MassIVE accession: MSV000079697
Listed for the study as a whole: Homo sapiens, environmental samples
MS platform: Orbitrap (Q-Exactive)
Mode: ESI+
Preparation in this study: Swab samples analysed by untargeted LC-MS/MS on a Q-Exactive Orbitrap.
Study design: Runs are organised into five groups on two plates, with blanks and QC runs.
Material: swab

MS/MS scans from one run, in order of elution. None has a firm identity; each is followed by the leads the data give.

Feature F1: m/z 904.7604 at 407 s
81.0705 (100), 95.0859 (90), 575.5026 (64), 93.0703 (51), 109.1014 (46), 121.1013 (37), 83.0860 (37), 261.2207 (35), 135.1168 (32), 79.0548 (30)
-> By mass alone: 135.1168 C10H15+, 109.1014 C8H13+, 95.0859 C7H11+, 93.0703 C7H9+, 83.0860 C6H11+, 81.0705 C6H9+, 79.0548 C6H7+. No formula scored well. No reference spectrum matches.

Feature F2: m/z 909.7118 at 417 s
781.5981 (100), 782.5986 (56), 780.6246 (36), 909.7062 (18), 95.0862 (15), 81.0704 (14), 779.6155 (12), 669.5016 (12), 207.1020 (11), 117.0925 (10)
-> By mass alone: 95.0862 C7H11+, 81.0704 C6H9+. No formula scored well. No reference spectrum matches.

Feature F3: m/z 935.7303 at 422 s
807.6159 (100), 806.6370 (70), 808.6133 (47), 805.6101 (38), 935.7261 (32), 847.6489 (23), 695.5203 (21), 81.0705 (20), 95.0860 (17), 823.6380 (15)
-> By mass alone: 95.0860 C7H11+, 81.0705 C6H9+. No formula scored well. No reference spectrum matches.
